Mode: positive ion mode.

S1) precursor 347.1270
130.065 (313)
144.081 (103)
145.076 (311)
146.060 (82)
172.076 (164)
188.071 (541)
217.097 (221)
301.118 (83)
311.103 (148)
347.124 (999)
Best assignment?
No annotation. Observed at 608 s.

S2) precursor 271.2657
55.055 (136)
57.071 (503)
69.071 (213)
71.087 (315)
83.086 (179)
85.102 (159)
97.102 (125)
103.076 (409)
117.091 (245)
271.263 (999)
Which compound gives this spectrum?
By mass alone: 97.102 C7H13+, 85.102 C6H13+, 83.086 C6H11+, 71.087 C5H11+, 69.071 C5H9+, 57.071 C4H9+, 55.055 C4H7+. Observed at 608 s.

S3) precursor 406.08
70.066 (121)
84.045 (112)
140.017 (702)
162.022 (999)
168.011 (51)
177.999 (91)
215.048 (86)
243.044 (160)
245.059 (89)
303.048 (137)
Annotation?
By mass alone: 84.045 C4H6NO+, 70.066 C4H8N+. Observed at 608 s.

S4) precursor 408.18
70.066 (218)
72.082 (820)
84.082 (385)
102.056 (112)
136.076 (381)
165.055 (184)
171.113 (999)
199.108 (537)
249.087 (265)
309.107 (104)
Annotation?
By mass alone: 102.056 C4H8NO2+, 84.082 C5H10N+, 72.082 C4H10N+, 70.066 C4H8N+. Commonly read as 84.082 (lysine or pipecolate immonium), 70.066 (proline immonium), though other structures fit. Observed at 608 s.

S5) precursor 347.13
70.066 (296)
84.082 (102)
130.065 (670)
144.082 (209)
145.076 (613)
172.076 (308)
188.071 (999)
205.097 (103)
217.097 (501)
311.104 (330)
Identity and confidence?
By mass alone: 84.082 C5H10N+, 70.066 C4H8N+. Commonly read as 70.066 (proline immonium), though other structures fit. Observed at 610 s.

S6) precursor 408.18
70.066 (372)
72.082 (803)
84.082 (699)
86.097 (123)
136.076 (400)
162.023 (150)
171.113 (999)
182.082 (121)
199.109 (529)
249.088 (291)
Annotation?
By mass alone: 86.097 C5H12N+, 84.082 C5H10N+, 72.082 C4H10N+, 70.066 C4H8N+. Commonly read as 84.082 (lysine or pipecolate immonium), 70.066 (proline immonium), though other structures fit. Observed at 610 s.

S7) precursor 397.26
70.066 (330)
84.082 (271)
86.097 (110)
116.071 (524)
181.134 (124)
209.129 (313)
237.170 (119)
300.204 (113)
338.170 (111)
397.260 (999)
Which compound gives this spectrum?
By mass alone: 116.071 C5H10NO2+, 86.097 C5H12N+, 84.082 C5H10N+, 70.066 C4H8N+. Commonly read as 86.097 (leucine or isoleucine immonium), 84.082 (lysine or pipecolate immonium), 70.066 (proline immonium), though other structures fit. Observed at 610 s.

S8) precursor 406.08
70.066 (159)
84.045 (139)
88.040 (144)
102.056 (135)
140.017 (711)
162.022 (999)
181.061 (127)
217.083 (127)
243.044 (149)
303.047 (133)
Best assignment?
By mass alone: 102.056 C4H8NO2+, 88.040 C3H6NO2+, 84.045 C4H6NO+, 70.066 C4H8N+. Commonly read as 70.066 (proline immonium), though other structures fit. Observed at 611 s.

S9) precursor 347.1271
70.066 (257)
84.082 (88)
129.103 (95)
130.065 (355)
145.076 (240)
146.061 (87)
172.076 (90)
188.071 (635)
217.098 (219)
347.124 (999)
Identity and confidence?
By mass alone: 84.082 C5H10N+, 70.066 C4H8N+. Commonly read as 70.066 (proline immonium), though other structures fit. Observed at 611 s.

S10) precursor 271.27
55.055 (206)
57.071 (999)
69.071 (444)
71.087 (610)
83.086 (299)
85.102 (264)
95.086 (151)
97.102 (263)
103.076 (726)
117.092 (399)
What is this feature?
By mass alone: 71.087 C5H11+, 69.071 C5H9+, 57.071 C4H9+, 55.055 C4H7+. Observed at 611 s.

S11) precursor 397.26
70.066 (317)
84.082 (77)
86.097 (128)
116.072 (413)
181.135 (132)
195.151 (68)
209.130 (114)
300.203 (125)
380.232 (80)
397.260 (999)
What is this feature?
By mass alone: 116.072 C5H10NO2+, 86.097 C5H12N+, 84.082 C5H10N+, 70.066 C4H8N+. Commonly read as 86.097 (leucine or isoleucine immonium), 84.082 (lysine or pipecolate immonium), 70.066 (proline immonium), though other structures fit. Observed at 612 s.

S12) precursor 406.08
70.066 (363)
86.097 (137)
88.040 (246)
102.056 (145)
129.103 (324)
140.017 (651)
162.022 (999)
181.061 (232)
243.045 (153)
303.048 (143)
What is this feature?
By mass alone: 102.056 C4H8NO2+, 88.040 C3H6NO2+, 86.097 C5H12N+, 70.066 C4H8N+. Commonly read as 70.066 (proline immonium), though other structures fit. Observed at 613 s.

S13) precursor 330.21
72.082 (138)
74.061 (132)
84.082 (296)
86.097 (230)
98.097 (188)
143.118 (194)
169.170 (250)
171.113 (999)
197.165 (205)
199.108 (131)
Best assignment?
By mass alone: 98.097 C6H12N+, 86.097 C5H12N+, 84.082 C5H10N+, 74.061 C3H8NO+, 72.082 C4H10N+. Commonly read as 86.097 (leucine or isoleucine immonium), 84.082 (lysine or pipecolate immonium), though other structures fit. Observed at 613 s.

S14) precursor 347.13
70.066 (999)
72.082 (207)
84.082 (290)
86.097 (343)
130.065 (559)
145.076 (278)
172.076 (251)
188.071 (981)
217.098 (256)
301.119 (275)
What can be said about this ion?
By mass alone: 86.097 C5H12N+, 84.082 C5H10N+, 72.082 C4H10N+, 70.066 C4H8N+. Commonly read as 86.097 (leucine or isoleucine immonium), 84.082 (lysine or pipecolate immonium), 70.066 (proline immonium), though other structures fit. Observed at 613 s.

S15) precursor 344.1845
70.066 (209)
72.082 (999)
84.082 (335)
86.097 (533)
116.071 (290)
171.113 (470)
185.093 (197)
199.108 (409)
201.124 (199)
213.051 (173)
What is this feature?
By mass alone: 116.071 C5H10NO2+, 86.097 C5H12N+, 84.082 C5H10N+, 72.082 C4H10N+, 70.066 C4H8N+. Commonly read as 86.097 (leucine or isoleucine immonium), 84.082 (lysine or pipecolate immonium), 70.066 (proline immonium), though other structures fit. Observed at 613 s.

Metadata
Species: Streptomyces coelicolor
Instrument: Diones UltiMate 3000
Preparation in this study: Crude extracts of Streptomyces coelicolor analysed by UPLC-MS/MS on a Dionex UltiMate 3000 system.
Data set: Streptomyces data August 2019
